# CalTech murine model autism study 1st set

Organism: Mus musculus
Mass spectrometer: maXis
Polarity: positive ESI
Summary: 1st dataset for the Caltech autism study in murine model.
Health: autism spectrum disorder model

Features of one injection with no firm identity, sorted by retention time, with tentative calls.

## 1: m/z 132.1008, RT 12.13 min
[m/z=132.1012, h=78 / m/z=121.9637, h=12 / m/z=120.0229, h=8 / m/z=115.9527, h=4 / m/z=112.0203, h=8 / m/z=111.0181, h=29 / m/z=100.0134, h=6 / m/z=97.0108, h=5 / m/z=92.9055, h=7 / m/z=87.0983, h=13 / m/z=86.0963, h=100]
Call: C6H14NO2+; most likely C6H13NO2 as [M+H]+. No structure assigned. This scan alone may not settle the call. (p = 0.92).
Assigned peaks: 86.0963 = C5H12N+ (CH2O2 lost); 132.1012 = precursor
Possible structures for C6H13NO2 [M+H]+ (probability): Leucine, CC(C)CC(N)C(=O)O, p=45%; Isoleucine, CCC(C)C(N)C(=O)O, p=9%; not listed, p=46%

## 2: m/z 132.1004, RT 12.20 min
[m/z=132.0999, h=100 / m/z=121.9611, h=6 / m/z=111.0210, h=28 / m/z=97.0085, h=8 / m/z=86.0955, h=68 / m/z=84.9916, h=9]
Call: Precursor loses CH2O2 to 86.0955. No formula scored well. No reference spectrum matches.

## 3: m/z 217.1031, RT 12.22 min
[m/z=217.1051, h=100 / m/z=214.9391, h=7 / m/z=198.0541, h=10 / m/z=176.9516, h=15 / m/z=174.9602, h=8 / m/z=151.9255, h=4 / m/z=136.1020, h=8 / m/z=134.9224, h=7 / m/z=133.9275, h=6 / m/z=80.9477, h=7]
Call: Reads as inorganic or metal-containing ion. This scan alone may not settle the call. (p = 0.76)

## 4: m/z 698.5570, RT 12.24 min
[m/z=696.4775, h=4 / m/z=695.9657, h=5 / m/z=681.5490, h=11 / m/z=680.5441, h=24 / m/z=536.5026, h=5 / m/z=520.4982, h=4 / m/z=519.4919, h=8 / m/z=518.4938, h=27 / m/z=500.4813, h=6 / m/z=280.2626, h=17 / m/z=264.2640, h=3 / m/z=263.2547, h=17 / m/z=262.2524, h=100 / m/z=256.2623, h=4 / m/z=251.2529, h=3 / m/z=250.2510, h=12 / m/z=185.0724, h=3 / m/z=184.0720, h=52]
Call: Precursor loses H2O to 680.5441, C6H12O6 to 518.4938. No formula scored well. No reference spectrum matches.

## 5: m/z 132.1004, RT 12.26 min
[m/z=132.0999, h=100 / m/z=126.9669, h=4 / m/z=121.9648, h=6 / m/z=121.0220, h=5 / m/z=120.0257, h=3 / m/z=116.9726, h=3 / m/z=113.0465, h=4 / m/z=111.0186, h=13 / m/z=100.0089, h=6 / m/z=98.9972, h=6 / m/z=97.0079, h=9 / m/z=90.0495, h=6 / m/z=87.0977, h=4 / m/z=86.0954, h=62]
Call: Precursor loses CH2O2 to 86.0954. No formula scored well. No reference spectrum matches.

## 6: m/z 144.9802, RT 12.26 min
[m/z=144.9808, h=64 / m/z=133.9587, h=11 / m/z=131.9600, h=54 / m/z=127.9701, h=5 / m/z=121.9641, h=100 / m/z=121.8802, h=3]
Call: Reads as inorganic or metal-containing ion. (p = 0.80)

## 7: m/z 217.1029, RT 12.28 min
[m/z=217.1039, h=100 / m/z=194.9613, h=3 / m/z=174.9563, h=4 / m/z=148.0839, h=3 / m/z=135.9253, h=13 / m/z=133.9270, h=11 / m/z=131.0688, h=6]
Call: Reads as inorganic or metal-containing ion. This scan alone may not settle the call. (p = 0.70)

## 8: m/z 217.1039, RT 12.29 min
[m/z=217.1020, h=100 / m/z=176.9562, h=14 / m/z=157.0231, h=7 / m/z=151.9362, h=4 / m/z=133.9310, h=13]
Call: Reads as inorganic or metal-containing ion. This scan alone may not settle the call. (p = 0.77)

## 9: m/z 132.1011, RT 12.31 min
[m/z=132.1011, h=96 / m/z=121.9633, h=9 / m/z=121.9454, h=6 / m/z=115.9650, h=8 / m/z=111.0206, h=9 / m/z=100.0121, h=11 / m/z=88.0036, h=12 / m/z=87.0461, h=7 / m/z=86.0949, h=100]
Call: Tentatively Leucine, CC(C)CC(N)C(=O)O or a related isomer (C6H13NO2, [M+H]+). Likely class: Carboxylic acids and derivatives. This scan alone may not settle the call. (p = 0.50).
Assigned peaks: 86.0949 = C5H12N+ (CH2O2 lost); 132.1011 = precursor
Possible structures for C6H13NO2 [M+H]+ (probability): Leucine, CC(C)CC(N)C(=O)O, p=50%; Isoleucine, CCC(C)C(N)C(=O)O, p=9%; not listed, p=41%

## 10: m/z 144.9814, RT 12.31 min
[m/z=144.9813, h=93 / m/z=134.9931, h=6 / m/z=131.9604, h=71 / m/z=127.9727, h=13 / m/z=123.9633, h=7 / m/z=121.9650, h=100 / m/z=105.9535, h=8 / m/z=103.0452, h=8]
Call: Reads as inorganic or metal-containing ion. (p = 0.80)

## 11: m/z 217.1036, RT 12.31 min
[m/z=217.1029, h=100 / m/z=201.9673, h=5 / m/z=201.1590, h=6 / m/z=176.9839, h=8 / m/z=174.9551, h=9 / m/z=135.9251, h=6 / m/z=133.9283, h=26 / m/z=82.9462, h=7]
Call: Reads as inorganic or metal-containing ion. This scan alone may not settle the call. (p = 0.78)

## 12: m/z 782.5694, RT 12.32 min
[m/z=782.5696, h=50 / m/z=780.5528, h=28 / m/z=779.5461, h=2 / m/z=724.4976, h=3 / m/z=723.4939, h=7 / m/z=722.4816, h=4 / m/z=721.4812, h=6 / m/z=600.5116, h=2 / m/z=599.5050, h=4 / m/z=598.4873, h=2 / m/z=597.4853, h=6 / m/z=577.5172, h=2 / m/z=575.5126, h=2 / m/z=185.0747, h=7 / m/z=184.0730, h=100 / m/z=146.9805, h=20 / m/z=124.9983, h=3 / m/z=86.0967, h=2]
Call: Tentative composition C44H81NO8P+. (p = 0.70).
Assigned peaks: 184.0730 = C5H15NO4P+; 597.4853 = C39H65O4+; 723.4939 = C41H72O8P+ (C3H9N lost); 782.5696 = precursor

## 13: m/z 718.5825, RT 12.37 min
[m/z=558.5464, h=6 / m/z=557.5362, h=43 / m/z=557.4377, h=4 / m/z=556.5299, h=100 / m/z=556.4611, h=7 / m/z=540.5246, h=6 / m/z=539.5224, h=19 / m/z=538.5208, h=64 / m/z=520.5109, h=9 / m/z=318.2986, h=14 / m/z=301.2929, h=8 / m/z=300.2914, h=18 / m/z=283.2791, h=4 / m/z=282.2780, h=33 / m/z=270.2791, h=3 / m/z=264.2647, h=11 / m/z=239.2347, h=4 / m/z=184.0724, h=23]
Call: Composition C40H80NO9+; not identified further. This scan alone may not settle the call.

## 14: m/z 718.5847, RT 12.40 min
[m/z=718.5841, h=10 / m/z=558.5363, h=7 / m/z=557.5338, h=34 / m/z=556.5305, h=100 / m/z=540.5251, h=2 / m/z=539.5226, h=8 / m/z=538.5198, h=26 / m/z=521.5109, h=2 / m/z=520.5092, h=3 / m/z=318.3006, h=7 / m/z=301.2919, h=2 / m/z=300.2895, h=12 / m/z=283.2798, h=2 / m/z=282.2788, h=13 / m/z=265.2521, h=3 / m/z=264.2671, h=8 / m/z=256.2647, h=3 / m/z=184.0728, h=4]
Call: Composition C40H80NO9+; not identified further.

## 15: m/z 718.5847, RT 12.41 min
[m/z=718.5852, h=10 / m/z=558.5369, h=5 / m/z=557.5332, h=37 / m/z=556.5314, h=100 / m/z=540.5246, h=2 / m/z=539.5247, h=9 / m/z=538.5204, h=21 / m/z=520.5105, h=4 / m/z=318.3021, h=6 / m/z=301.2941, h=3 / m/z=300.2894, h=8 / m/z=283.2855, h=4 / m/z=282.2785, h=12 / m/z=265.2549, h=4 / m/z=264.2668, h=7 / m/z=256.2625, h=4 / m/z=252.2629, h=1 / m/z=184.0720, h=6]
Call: Precursor loses C6H10O5 to 556.5314, C6H12O6 to 538.5204. No formula scored well. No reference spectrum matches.

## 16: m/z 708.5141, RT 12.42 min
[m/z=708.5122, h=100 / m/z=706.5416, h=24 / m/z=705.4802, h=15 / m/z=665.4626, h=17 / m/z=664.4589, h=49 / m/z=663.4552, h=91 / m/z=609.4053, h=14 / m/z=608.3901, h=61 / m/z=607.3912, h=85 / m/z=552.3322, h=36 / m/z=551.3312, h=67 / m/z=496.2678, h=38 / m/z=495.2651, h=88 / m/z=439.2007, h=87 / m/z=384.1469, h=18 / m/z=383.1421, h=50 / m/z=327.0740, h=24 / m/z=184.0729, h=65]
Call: Tentative composition C37H75NO9P+. This scan alone may not settle the call.

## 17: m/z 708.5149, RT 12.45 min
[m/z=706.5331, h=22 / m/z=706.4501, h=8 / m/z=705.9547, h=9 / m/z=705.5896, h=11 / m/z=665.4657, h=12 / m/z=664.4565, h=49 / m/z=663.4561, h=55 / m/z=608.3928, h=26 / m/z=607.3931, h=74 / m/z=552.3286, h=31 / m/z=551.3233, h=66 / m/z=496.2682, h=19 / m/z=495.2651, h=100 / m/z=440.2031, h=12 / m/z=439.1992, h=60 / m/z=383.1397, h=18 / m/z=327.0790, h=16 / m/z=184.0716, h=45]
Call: Tentative composition C37H75NO9P+. This scan alone may not settle the call.

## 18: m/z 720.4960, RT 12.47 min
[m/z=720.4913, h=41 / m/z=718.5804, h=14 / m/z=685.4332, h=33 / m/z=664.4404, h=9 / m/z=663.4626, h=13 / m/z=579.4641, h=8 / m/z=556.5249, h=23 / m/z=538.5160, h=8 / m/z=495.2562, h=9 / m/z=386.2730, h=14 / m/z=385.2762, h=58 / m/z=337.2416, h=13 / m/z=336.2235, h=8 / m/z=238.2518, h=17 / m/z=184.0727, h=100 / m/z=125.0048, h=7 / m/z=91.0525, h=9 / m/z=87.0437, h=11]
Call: Tentative composition C41H71NO7P+. This scan alone may not settle the call.

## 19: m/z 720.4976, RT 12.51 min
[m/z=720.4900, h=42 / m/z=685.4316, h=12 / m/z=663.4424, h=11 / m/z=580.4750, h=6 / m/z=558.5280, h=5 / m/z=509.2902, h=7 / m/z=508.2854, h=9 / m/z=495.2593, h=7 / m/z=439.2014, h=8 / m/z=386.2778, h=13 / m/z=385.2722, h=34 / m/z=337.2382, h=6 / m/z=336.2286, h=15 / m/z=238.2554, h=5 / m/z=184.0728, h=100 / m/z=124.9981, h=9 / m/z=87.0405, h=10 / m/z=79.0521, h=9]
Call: Tentative composition C41H71NO7P+. This scan alone may not settle the call. (p = 0.72).
Assigned peaks: 184.0728 = C5H15NO4P+; 336.2286 = C16H35NO4P+; 385.2722 = C25H37O3+; 720.4900 = precursor

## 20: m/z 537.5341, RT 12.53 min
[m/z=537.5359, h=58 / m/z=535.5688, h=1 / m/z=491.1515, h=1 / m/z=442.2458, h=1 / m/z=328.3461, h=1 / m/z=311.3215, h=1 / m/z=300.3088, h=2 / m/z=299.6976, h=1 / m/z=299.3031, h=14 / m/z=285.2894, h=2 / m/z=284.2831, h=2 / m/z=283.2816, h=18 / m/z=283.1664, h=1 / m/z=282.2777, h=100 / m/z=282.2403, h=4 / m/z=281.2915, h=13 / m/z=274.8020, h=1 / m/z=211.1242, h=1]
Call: Formula candidates: C34H69N2O2+ (45% of fragment height). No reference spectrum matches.

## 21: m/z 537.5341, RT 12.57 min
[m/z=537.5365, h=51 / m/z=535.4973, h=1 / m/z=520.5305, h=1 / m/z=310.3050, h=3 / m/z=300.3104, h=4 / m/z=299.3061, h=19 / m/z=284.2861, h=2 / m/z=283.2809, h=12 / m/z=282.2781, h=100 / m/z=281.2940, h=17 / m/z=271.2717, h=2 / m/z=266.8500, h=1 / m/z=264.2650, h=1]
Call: Formula candidates: C34H69N2O2+ (51% of fragment height). If right, neutral C34H68N2O2, [M+H]+. Assuming C34H69N2O2+: fragment formulas: 282.2781 C18H36NO+, 281.2940 C18H37N2+. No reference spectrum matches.

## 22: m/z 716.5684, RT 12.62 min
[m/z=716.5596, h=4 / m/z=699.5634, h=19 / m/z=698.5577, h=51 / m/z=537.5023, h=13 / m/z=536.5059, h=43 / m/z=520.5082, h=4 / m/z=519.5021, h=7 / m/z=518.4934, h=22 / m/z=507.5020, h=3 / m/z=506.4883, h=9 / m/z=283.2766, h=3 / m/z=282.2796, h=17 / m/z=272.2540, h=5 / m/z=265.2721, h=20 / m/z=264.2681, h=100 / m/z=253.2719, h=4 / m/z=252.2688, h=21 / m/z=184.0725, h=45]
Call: Precursor loses H2O to 698.5577, C6H12O6 to 536.5059. No formula scored well. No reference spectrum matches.

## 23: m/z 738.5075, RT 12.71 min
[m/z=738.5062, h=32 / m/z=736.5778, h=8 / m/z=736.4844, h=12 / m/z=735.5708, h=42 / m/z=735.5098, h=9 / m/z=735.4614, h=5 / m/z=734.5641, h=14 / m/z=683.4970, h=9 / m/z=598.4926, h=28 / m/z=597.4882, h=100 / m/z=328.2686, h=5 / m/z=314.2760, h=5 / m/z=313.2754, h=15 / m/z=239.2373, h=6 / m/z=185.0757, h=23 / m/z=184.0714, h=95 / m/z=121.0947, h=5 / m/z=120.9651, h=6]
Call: Tentative composition C41H73NO8P+. This scan alone may not settle the call.

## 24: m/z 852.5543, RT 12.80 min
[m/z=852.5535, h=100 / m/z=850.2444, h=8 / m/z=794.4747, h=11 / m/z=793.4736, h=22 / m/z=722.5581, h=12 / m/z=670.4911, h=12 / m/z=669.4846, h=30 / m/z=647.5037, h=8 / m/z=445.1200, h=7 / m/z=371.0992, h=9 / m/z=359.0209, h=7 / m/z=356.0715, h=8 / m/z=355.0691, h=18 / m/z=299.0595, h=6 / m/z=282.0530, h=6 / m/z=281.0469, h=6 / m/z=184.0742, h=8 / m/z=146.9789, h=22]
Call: A weak lead: PC 42:10;O, C50H80NO9P, [M+H-H2O]+. This scan alone may not settle the call. (p = 0.61).
Assigned peaks: 184.0742 = C12H10NO+; 647.5037 = C46H65NO+•; 670.4911 = C41H69NO4P+; 722.5581 = C46H77NO3P+; 793.4736 = C47H70O8P+ (C3H9N lost); 852.5535 = precursor

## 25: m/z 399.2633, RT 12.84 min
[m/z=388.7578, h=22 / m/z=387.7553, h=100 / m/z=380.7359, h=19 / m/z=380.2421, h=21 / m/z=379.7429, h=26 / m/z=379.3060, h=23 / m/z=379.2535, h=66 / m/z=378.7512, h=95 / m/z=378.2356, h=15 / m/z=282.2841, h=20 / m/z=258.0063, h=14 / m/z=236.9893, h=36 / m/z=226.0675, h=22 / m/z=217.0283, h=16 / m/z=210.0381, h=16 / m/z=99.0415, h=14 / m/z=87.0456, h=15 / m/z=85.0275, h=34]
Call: No formula scored well. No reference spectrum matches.
